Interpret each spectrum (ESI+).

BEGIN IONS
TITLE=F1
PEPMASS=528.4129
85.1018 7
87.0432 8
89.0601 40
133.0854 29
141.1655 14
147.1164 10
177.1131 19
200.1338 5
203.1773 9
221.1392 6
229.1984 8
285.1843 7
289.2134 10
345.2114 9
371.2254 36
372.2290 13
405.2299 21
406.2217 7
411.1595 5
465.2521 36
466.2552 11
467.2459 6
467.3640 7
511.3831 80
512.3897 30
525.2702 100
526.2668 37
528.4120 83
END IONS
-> Best ion formula, uncertain: C26H58NO9+. This scan alone may not settle the call. Retention time: 354 s.

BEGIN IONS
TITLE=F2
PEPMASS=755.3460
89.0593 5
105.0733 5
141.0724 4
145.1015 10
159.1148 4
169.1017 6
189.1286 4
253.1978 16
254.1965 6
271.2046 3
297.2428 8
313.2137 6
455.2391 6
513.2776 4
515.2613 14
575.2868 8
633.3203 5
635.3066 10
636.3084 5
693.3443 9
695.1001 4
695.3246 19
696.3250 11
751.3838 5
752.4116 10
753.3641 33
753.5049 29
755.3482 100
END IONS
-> Best ion formula, uncertain: C35H56NaO16+. This ion alone may not settle the call. Retention time: 354 s.

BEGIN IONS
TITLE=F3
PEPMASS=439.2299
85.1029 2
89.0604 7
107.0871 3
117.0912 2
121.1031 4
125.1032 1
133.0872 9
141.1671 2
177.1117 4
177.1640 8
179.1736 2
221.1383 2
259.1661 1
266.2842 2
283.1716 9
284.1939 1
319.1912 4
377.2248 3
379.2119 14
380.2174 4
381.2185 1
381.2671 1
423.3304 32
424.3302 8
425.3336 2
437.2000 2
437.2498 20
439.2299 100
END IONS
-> Best ion formula, uncertain: C21H36NaO8+. This scan alone may not settle the call. Retention time: 355 s.

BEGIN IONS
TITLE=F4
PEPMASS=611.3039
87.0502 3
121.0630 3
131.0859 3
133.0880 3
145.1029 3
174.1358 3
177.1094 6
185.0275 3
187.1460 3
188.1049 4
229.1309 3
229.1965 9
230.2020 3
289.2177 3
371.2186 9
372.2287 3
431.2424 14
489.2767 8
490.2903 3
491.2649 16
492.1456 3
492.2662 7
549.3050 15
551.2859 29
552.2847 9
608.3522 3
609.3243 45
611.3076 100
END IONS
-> Mass differences fit C6H12O6 to 431.2424. Low-mass fragments fit 131.0859 C10H11+. Retention time: 355 s.

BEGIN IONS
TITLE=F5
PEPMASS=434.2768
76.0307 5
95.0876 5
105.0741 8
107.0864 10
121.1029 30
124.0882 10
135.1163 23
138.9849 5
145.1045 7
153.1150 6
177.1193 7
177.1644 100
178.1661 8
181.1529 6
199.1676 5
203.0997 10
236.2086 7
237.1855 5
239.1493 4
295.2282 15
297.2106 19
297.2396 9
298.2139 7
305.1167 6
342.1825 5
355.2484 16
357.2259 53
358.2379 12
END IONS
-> Best ion formula, uncertain: C21H40NO8+. This scan alone may not settle the call. Estimated probability 0.80. Retention time: 355 s.
Peak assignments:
  357.2259 C19H33O6+ loss of C2H7NO2
  355.2484 C20H35O5+ loss of CH5NO3
  239.1493 C10H23O6+ loss of C11H17NO2
  237.1855 C15H25O2+ loss of C6H15NO6
  199.1676 C12H23O2+
  177.1644 C13H21+
  135.1163 C10H15+

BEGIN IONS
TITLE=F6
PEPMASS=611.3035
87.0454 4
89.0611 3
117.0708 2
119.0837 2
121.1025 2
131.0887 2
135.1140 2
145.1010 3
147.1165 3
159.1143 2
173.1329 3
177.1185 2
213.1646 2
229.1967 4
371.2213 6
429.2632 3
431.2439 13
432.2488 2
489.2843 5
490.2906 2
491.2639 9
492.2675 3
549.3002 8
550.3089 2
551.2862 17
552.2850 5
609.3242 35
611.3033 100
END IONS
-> Best ion formula, uncertain: C29H48NaO12+. This scan alone may not settle the call. Retention time: 356 s.

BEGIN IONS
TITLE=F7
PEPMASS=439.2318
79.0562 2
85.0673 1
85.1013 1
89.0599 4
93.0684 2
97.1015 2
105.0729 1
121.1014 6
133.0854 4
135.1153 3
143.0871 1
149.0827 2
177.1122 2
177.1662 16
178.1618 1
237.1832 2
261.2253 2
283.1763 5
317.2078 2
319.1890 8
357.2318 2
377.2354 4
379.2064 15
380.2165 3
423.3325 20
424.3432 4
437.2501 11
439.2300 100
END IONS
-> Best ion formula, uncertain: C21H36NaO8+. This scan alone may not settle the call. Retention time: 356 s.

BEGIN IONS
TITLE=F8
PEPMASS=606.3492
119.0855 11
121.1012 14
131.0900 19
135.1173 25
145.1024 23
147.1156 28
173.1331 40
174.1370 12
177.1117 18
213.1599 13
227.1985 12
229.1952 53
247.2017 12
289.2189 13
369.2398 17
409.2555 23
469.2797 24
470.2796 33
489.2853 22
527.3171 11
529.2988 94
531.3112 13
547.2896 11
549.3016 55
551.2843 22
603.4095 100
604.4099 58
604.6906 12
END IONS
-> Best ion formula, uncertain: C29H52NO12+. This scan alone may not settle the call. Retention time: 356 s.

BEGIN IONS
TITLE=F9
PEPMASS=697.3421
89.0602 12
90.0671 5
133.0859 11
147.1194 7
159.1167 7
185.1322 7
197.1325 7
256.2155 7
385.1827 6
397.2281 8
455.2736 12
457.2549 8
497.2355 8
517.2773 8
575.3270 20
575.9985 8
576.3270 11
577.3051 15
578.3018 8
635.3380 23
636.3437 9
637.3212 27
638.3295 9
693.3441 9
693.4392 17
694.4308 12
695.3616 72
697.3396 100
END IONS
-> Best ion formula, uncertain: C33H54NaO14+. This scan alone may not settle the call. Estimated probability 0.78. Retention time: 356 s.
Peak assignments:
  697.3396 C33H54NaO14+ precursor
  635.3380 C32H52NaO11+ loss of CH2O3
  578.3018 C29H47NaO10+•
  575.3270 C25H51O14+ loss of C8H3Na
  517.2773 C27H42NaO8+ loss of C6H12O6
  457.2549 C25H38NaO6+
  455.2736 C26H40NaO5+
  197.1325 C15H17+
  185.1322 C14H17+
  159.1167 C12H15+
  89.0602 C4H9O2+

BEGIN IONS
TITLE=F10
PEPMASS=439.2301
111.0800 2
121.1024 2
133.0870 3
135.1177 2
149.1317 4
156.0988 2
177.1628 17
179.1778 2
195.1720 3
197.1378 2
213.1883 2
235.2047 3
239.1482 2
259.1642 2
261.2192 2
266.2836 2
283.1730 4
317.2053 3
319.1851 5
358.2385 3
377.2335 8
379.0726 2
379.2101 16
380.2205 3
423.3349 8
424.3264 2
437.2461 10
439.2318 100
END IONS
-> Best ion formula, uncertain: C21H36NaO8+. Estimated probability 0.59. Retention time: 357 s.
Peak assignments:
  439.2318 C21H36NaO8+ precursor
  380.2205 C21H32O6+•
  283.1730 C12H27O7+ loss of C9H9NaO
  239.1482 C10H23O6+
  235.2047 C16H27O+
  195.1720 C11H24NaO+
  177.1628 C13H21+
  149.1317 C11H17+
  111.0800 C7H11O+

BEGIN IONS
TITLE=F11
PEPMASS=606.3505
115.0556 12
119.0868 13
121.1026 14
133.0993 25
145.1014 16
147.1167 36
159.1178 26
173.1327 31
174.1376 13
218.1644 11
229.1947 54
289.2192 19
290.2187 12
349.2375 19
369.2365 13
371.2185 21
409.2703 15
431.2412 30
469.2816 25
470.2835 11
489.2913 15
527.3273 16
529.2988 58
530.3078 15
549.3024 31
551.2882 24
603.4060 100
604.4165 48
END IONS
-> Best ion formula, uncertain: C29H52NO12+. This scan alone may not settle the call. Retention time: 357 s.

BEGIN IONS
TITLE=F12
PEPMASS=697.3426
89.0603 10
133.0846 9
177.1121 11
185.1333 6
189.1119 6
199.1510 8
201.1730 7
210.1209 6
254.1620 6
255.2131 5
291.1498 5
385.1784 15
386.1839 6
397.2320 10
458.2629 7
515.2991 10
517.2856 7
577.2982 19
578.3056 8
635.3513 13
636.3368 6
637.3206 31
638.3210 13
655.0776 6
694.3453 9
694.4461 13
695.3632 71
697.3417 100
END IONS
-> Best ion formula, uncertain: C33H54NaO14+. This scan alone may not settle the call. Retention time: 357 s.

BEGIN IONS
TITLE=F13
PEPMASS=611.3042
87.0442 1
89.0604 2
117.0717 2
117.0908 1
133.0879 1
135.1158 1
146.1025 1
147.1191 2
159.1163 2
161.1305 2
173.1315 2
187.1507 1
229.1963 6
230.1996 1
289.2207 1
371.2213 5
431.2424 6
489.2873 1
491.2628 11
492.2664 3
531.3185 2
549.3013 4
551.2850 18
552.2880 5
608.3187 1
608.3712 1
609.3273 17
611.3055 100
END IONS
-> Best ion formula, uncertain: C29H48NaO12+. This scan alone may not settle the call. Retention time: 357 s.

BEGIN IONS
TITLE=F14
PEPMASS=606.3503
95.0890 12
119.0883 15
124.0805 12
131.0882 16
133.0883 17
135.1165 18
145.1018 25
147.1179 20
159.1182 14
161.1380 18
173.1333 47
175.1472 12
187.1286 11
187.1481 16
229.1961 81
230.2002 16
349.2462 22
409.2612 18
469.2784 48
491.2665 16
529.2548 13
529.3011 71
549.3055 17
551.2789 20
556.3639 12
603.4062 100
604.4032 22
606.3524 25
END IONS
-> Best ion formula, uncertain: C29H52NO12+. This scan alone may not settle the call. Retention time: 357 s.

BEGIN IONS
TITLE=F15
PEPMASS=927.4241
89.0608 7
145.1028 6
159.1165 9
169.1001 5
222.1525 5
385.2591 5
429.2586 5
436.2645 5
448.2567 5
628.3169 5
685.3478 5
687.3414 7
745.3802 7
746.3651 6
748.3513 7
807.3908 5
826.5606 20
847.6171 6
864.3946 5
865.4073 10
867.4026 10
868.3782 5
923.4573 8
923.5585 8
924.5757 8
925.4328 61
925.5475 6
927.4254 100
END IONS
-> Mass differences fit C2H4O2 to 867.4026. Low-mass fragments fit 159.1165 C12H15+. Retention time: 358 s.

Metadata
Organism: Homo sapiens
Mass spectrometer: maXis
Study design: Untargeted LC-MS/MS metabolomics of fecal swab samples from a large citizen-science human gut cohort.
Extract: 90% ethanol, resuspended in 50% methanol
Material: feces
Clinical group: healthy
Dataset: AmericanGut3K dataset
